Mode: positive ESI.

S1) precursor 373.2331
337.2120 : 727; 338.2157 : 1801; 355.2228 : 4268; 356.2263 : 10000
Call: Best ion formula, uncertain: C18H33N2O6+. Some main peaks are unassigned, so the spectrum may be mixed. Retention time: 2235 s.

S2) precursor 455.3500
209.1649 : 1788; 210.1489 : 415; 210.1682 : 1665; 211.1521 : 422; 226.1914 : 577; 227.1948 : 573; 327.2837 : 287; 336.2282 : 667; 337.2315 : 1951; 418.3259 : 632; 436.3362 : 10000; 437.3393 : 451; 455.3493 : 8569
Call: Best ion formula, uncertain: C24H45N4O4+. The selected precursor is its M+2 isotope peak. Retention time: 2237 s.

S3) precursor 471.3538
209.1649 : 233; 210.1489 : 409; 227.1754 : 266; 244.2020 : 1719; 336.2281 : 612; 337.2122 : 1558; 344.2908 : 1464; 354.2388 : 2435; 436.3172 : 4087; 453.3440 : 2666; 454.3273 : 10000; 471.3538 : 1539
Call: Tentatively NCCCCCCNC(=O)CCCCC(=O)NCCCCCCNC(=O)CCCCC(=O)O (C24H46N4O5, [M+H]+). A better scan would help confirm this. Retention time: 2249 s.
Annotated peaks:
  210.1489: C12H20NO2+
  244.2020: C12H26N3O2+
  344.2908: C18H38N3O3+
  354.2388: C18H32N3O4+
  436.3172: C24H42N3O4+ (H2O + NH3 lost)
  453.3440: C24H45N4O4+ (H2O lost)
  454.3273: C24H44N3O5+ (NH3 lost)
  471.3538: precursor
Chance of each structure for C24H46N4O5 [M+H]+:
  NCCCCCCNC(=O)CCCCC(=O)NCCCCCCNC(=O)CCCCC(=O)O (58%)
  none of these (42%)

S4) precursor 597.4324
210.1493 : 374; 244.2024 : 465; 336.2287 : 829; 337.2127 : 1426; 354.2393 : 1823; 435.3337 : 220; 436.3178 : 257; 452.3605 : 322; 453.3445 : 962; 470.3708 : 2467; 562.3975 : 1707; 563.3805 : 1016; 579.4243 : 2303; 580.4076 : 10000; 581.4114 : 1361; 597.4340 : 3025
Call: Precursor loses NH3 to 580.4076, H2O to 579.4243, H2O + NH3 to 562.3975. Retention time: 2260 s.

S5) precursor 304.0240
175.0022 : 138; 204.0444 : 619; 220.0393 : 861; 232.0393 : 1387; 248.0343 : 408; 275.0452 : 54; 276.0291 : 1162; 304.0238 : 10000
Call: Reads as metal adduct ion. Retention time: 2262 s.

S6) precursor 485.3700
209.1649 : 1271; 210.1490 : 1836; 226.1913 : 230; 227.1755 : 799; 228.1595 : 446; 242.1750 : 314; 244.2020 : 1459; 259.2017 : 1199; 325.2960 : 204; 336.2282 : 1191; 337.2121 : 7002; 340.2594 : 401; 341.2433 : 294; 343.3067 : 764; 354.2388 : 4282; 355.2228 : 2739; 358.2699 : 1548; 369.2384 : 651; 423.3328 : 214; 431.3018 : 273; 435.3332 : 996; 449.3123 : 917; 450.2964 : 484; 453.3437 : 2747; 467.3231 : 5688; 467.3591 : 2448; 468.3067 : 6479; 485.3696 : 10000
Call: Likely formula C25H48N4O5 ([M+H]+, ion C25H49N4O5+). Retention time: 2268 s.
Annotated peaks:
  209.1649: C12H21N2O+
  210.1490: C12H20NO2+
  227.1755: C12H23N2O2+
  228.1595: C12H22NO3+
  242.1750: C13H24NO3+
  244.2020: C12H26N3O2+
  259.2017: C13H27N2O3+
  336.2282: C20H32O4+•
  340.2594: C18H34N3O3+
  341.2433: C18H33N2O4+
  343.3067: C18H39N4O2+
  354.2388: C18H32N3O4+
  355.2228: C18H31N2O5+
  358.2699: C18H36N3O4+
  369.2384: C19H33N2O5+
  435.3332: C24H43N4O3+ (CH6O2 lost)
  453.3437: C24H45N4O4+ (CH4O lost)
  467.3591: C25H47N4O4+ (H2O lost)
  485.3696: precursor

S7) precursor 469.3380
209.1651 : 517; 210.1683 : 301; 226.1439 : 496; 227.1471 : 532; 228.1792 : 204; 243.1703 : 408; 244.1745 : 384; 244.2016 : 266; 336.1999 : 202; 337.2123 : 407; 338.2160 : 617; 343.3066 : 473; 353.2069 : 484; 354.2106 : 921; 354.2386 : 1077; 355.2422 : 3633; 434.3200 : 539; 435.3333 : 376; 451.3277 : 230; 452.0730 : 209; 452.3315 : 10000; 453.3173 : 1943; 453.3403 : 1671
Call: Best ion formula, uncertain: C24H45N4O5+. This ion alone may not settle the call. Retention time: 2270 s.

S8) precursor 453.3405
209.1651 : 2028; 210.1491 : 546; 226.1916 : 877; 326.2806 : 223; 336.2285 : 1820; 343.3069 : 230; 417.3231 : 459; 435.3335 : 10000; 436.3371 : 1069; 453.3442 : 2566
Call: Tentatively O=C1CCCCC(=O)NCCCCCCNC(=O)CCCCC(=O)NCCCCCCN1 (C24H44N4O4, [M+H]+). Likely class: Lactams. Retention time: 2279 s.
Annotated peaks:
  209.1651: C12H21N2O+
  210.1491: C12H20NO2+
  226.1916: C12H24N3O+
  336.2285: C18H30N3O3+
  417.3231: C24H41N4O2+ (2 H2O lost)
  435.3335: C24H43N4O3+ (H2O lost)
  453.3442: precursor
Chance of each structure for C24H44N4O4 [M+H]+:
  O=C1CCCCC(=O)NCCCCCCNC(=O)CCCCC(=O)NCCCCCCN1 (65%)
  O=C1CCCCCNC(=O)CCCCCNC(=O)CCCCCNC(=O)CCCCCN1 (8%)
  none of these (27%)

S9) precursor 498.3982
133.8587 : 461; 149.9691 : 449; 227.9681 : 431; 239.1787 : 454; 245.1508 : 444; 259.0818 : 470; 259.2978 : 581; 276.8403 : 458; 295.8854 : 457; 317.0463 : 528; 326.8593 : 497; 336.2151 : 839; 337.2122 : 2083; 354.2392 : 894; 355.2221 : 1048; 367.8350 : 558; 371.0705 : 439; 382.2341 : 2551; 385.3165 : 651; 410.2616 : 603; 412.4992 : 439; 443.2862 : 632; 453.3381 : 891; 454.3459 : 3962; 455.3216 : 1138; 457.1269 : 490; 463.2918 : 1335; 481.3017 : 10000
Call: Best ion formula, uncertain: C26H52N5O4+. A better scan would help confirm this. Some main peaks are unassigned, so the spectrum may be mixed. Retention time: 2280 s.

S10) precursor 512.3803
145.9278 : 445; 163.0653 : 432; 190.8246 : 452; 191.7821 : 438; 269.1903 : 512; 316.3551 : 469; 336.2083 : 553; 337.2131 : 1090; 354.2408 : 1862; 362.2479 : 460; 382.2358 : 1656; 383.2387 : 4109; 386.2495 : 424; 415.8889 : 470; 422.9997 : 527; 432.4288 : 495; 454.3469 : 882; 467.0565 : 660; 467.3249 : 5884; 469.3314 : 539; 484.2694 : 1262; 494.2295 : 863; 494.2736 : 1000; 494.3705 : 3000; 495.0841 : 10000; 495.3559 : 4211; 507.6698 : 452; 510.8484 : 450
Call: Likely formula C26H49N5O5 ([M+H]+, ion C26H50N5O5+). A better scan would help confirm this. Retention time: 2289 s.
Annotated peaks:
  269.1903: C19H25O+
  337.2131: C18H29N2O4+
  382.2358: C19H32N3O5+
  467.3249: C24H43N4O5+ (C2H7N lost)
  494.3705: C26H48N5O4+ (H2O lost)
  495.3559: C26H47N4O5+ (NH3 lost)

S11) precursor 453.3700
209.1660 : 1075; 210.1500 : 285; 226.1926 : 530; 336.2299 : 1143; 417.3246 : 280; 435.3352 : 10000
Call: Candidate ion formulas, none certain: C26H49N2O4+ (100% of fragment height). Retention time: 2290 s.

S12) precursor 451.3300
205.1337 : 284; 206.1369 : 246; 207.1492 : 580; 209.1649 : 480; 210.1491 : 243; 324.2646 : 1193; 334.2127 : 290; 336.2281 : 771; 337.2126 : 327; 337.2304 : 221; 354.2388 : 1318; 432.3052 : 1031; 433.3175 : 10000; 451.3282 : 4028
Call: Likely formula C24H42N4O4 ([M+H]+, ion C24H43N4O4+). Likely class: Lactams. Retention time: 2292 s.
Annotated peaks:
  207.1492: C12H19N2O+
  209.1649: C12H21N2O+
  324.2646: C18H34N3O2+
  336.2281: C18H30N3O3+
  354.2388: C18H32N3O4+ (C6H11N lost)
  433.3175: C24H41N4O3+ (H2O lost)
  451.3282: precursor
Chance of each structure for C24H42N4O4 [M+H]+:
  O=C1CCCCC(=O)NCCCCCCNC(=O)CCCCC(=O)NCCCCC=CN1 (in silico) (17%)
  none of these (83%)

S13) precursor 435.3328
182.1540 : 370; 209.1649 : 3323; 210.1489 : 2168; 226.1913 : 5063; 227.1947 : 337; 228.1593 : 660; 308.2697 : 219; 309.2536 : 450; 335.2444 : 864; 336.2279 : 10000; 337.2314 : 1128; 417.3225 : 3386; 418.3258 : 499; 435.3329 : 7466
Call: Best ion formula, uncertain: C24H43N4O3+. This ion alone may not settle the call. Retention time: 2316 s.
Annotated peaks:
  209.1649: C12H21N2O+
  210.1489: C12H20NO2+
  226.1913: C12H24N3O+
  228.1593: C12H22NO3+
  309.2536: C18H33N2O2+
  335.2444: C18H31N4O2+
  336.2279: C18H30N3O3+ (C6H13N lost)
  417.3225: C24H41N4O2+ (H2O lost)
  435.3329: precursor

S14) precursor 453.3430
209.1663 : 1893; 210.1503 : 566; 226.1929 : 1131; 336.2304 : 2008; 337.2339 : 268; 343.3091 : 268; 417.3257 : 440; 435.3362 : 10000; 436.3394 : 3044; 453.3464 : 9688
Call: Composition C24H45N4O4+; not identified further. Retention time: 2320 s.

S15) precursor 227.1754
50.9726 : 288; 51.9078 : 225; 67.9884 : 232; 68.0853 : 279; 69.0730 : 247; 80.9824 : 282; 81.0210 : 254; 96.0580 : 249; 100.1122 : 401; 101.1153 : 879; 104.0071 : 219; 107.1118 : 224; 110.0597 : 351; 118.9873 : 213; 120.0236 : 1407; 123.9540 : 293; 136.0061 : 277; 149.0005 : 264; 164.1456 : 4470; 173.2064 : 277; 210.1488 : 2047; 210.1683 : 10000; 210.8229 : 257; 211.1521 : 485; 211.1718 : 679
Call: Best ion formula, uncertain: C12H23N2O2+. This ion alone may not settle the call. Some main peaks are unassigned, so the spectrum may be mixed. Retention time: 2321 s.

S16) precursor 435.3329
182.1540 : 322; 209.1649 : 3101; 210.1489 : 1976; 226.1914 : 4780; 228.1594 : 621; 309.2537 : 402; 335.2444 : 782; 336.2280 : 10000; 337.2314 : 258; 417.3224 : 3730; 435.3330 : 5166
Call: Best ion formula, uncertain: C24H43N4O3+. May be an in-source fragment. Retention time: 2350 s.
Annotated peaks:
  209.1649: C12H21N2O+
  210.1489: C12H20NO2+
  226.1914: C12H24N3O+
  228.1594: C12H22NO3+
  309.2537: C18H33N2O2+
  335.2444: C18H31N4O2+
  336.2280: C18H30N3O3+ (C6H13N lost)
  417.3224: C24H41N4O2+ (H2O lost)
  435.3330: precursor

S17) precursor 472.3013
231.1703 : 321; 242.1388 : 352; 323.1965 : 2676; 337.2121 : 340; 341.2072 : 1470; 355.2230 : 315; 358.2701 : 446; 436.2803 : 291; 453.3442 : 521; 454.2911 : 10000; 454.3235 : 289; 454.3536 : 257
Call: Precursor loses H2O to 454.2911. Candidate ion formulas, none certain: C23H42N3O7+ (82% of fragment height). If right, neutral C23H41N3O7, [M+H]+. Under C23H42N3O7+: fragments: 454.2911 C23H40N3O6+, 358.2701 C18H36N3O4+, 341.2072 C17H29N2O5+, 323.1965 C17H27N2O4+. Retention time: 2366 s.

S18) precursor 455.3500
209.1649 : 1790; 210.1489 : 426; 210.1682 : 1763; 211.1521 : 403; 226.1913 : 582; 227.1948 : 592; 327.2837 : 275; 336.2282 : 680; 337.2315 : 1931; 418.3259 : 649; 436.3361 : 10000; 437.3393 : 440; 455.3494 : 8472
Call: Best ion formula, uncertain: C24H45N4O4+. The selected precursor is its M+2 isotope peak. Retention time: 2368 s.

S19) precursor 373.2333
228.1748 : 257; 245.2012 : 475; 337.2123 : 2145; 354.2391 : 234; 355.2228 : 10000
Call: Likely formula C18H32N2O6 ([M+H]+, ion C18H33N2O6+). Retention time: 2371 s.
Annotated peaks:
  245.2012: C16H25N2+
  337.2123: C18H29N2O4+ (2 H2O lost)
  355.2228: C18H31N2O5+ (H2O lost)
Chance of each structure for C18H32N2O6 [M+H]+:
  O=C(O)CCCCC(=O)NCCCCCCNC(=O)CCCCC(=O)O (23%)
  O=C(O)CCCCCNC(=O)CCCCCNC(=O)CCCCC(=O)O (in silico) (13%)
  none of these (64%)

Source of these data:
Source given for the study: environmental samples
Acquired on: LTQ Orbitrap Velos Pro
Health: hydraulic fracturing impacted
Time: day 7
Material: stream water
Treatment: DBNPA biocide
Microcosm type: abiotic
Setting: Alex Branch stream
Title: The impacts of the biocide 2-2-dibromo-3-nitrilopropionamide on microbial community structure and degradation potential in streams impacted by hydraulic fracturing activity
